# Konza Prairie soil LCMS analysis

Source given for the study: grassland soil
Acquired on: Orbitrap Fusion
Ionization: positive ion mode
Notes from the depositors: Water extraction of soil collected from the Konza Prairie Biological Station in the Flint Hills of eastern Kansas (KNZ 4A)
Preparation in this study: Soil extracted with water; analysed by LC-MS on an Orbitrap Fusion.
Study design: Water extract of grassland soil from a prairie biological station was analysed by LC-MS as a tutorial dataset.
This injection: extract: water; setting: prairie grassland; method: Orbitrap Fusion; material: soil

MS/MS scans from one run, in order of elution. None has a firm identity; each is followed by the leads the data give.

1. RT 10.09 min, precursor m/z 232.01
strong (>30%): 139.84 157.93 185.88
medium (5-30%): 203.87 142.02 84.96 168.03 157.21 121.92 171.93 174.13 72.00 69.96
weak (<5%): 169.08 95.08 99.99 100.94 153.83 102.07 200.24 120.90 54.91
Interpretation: Likely inorganic or metal-containing ion. Confidence 0.65.

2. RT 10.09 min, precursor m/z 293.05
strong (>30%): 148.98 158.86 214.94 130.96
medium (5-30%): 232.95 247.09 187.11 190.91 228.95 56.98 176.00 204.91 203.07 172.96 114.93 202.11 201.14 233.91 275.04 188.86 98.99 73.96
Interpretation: Likely inorganic or metal-containing ion. Confidence 0.65.

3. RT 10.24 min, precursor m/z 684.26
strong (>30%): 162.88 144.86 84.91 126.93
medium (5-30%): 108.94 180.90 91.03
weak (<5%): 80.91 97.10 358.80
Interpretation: Ion formula probably C24H46NO21+. A better scan would help confirm this.

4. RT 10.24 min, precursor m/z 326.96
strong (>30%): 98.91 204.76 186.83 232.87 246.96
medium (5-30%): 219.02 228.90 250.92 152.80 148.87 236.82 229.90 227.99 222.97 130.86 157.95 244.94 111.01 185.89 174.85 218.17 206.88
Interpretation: Likely inorganic or metal-containing ion. Confidence 0.65.

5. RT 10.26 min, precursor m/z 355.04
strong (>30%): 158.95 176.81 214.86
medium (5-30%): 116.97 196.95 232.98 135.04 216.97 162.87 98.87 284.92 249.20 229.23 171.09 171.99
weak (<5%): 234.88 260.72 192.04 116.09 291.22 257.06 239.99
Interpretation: Likely inorganic or metal-containing ion. Confidence 0.65.

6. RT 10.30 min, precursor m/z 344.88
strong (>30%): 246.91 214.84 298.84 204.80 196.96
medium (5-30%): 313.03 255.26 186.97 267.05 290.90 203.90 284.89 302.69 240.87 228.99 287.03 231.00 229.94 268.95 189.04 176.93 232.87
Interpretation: Likely inorganic or metal-containing ion. Confidence 0.65.

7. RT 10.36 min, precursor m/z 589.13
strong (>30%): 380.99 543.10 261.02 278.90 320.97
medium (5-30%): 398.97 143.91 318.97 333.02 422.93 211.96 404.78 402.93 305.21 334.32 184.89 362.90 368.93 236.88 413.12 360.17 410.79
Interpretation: Likely inorganic or metal-containing ion. Confidence 0.65.

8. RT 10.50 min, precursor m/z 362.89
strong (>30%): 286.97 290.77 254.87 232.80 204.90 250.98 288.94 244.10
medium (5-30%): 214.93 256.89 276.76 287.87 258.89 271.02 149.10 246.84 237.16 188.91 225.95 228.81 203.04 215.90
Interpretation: Likely inorganic or metal-containing ion. Confidence 0.65.

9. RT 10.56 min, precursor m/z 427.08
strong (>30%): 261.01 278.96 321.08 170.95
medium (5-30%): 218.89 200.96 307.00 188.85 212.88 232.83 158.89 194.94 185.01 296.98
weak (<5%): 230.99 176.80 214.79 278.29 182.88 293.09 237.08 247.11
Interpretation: Likely inorganic or metal-containing ion. Confidence 0.65.

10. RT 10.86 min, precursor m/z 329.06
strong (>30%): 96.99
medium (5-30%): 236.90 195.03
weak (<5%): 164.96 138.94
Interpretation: Likely inorganic or metal-containing ion. Confidence 0.65.

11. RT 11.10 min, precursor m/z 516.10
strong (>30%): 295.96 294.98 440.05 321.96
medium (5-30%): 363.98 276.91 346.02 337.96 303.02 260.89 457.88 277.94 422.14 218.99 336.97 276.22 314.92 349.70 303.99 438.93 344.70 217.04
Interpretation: Likely inorganic or metal-containing ion. Confidence 0.65.

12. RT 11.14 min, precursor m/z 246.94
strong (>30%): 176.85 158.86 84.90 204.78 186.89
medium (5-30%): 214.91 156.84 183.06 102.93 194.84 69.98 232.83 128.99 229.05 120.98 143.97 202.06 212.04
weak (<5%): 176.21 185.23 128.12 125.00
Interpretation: Likely inorganic or metal-containing ion. Confidence 0.65.

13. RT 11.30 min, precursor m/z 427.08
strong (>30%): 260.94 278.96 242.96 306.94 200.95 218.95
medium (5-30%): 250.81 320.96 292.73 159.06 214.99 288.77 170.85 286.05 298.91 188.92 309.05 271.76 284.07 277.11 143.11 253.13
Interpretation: Likely inorganic or metal-containing ion. Confidence 0.65.

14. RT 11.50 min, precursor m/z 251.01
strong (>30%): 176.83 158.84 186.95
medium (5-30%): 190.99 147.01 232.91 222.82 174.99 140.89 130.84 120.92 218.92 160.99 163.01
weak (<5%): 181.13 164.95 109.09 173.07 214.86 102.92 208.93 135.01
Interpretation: Likely inorganic or metal-containing ion. Confidence 0.65.

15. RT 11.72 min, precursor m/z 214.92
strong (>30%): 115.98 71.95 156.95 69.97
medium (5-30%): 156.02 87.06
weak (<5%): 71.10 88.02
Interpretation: Likely inorganic or metal-containing ion. Confidence 0.65.

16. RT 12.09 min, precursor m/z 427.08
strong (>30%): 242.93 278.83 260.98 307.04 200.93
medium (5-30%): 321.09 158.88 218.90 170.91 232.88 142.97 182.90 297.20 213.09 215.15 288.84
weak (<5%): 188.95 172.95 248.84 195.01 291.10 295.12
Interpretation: Likely inorganic or metal-containing ion. Confidence 0.65.

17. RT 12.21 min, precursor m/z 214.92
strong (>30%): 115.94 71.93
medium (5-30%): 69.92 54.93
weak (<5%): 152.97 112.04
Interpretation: Likely inorganic or metal-containing ion. Confidence 0.65.

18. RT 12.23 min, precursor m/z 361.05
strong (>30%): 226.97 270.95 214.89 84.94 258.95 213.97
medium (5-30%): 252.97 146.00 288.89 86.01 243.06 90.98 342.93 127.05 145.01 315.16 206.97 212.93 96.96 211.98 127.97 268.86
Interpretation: Likely inorganic or metal-containing ion. Confidence 0.65.

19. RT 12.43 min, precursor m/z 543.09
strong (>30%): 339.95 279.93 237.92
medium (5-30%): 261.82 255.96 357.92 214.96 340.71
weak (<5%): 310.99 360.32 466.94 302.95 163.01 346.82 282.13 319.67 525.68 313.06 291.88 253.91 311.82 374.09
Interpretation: Likely inorganic or metal-containing ion. Confidence 0.65.

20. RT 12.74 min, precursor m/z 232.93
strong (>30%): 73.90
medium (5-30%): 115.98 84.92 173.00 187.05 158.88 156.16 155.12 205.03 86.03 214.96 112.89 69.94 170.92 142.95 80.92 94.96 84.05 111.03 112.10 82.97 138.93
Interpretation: Likely inorganic or metal-containing ion. Confidence 0.65.

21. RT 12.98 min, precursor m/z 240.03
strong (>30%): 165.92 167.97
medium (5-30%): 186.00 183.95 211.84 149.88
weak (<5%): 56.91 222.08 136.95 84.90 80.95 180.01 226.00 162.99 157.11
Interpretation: Likely inorganic or metal-containing ion. Confidence 0.65.

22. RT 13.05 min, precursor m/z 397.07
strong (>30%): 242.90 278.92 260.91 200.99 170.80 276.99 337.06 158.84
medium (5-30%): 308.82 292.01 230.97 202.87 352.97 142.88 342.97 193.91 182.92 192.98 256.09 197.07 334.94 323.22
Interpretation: Likely inorganic or metal-containing ion. Confidence 0.65.
